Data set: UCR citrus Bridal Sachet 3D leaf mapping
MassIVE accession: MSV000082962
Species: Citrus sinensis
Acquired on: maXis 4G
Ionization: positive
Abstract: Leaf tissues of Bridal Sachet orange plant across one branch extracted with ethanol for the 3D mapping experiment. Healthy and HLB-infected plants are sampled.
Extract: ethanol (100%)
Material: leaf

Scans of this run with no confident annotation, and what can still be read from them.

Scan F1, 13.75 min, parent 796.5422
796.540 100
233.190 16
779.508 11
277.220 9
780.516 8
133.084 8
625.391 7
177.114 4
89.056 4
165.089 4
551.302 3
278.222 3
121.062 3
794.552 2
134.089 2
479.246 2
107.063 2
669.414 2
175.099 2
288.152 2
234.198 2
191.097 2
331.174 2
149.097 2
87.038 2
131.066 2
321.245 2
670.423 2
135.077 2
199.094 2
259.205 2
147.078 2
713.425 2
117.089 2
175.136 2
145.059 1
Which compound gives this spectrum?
Tentative composition C40H78NO14+.
Peak assignments: 117.089: C6H13O2+ | 149.097: C10H13O+ | 165.089: C10H13O2+ | 199.094: C10H15O4+ | 259.205: C18H27O+ | 331.174: C16H27O7+ | 479.246: C22H39O11+ | 551.302: C26H47O12+ | 779.508: C40H75O14+ loss of NH3 | 796.540: precursor

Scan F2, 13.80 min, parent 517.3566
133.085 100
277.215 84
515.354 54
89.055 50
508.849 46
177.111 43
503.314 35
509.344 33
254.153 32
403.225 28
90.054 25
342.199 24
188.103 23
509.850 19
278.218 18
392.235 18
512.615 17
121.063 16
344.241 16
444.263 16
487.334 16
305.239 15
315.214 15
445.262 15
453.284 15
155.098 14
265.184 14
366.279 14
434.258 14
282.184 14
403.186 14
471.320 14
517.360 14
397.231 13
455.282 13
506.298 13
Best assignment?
Tentative composition C28H51O8+. What was isolated is the M+2 isotope of that ion.

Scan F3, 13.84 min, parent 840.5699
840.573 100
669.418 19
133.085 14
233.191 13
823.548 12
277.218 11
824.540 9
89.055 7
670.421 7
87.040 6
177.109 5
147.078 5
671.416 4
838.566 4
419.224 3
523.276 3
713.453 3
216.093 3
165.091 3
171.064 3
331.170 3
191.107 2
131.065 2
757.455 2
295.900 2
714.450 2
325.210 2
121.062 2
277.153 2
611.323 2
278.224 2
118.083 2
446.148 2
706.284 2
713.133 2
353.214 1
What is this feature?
Composition C42H82NO15+; not identified further.

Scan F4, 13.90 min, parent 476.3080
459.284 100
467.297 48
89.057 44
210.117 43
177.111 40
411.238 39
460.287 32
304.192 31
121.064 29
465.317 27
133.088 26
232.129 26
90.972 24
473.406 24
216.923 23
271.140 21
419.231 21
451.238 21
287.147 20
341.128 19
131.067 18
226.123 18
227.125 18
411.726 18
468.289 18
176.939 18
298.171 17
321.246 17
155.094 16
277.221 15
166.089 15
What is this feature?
Tentative composition C20H46NO11+. This scan alone may not settle the call.

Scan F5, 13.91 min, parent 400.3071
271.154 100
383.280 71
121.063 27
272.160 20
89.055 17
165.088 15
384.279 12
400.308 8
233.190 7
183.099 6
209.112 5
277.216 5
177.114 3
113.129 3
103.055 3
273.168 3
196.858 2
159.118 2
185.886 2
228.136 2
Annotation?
Tentatively Triton X-45(n=4), CC(C)(C)CC(C)(C)c1ccc(OCCOCCOCCOCCO)cc1 (C22H38O5, [M+NH4]+). Likely class: Benzene and substituted derivatives.
Peak assignments: 271.154: C14H23O5+ | 383.280: C22H39O5+ loss of NH3 | 400.308: precursor
Structure candidates for C22H38O5 [M+NH4]+, most likely first: Triton X-45(n=4), CC(C)(C)CC(C)(C)c1ccc(OCCOCCOCCOCCO)cc1 (66%) | CCCCCC(C)(C)c1ccc(OCCOCCOCCOCCO)cc1 (3%) | not listed (31%)

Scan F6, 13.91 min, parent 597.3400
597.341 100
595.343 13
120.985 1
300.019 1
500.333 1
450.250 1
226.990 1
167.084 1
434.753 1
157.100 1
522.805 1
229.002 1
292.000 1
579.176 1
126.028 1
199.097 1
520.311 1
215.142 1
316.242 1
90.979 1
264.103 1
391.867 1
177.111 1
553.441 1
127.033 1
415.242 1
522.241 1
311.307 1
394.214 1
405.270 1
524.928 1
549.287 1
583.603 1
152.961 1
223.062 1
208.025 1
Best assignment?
Composition C30H54KO9+; not identified further. Another ion of the same compound would help confirm this.

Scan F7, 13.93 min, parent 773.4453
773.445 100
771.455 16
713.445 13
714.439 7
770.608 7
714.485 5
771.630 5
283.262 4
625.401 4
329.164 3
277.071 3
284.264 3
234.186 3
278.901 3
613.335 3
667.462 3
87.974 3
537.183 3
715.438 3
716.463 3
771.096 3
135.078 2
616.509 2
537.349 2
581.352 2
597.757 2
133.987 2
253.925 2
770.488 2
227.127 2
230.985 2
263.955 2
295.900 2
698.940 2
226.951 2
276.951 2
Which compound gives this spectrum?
Tentative composition C41H66NaO12+. This scan alone may not settle the call.

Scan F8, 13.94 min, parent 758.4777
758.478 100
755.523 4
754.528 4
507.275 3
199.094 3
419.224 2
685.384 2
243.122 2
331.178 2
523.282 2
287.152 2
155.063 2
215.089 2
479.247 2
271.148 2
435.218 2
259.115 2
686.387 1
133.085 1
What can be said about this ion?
Composition C32H72NO18+; not identified further. Another ion of the same compound would help confirm this.
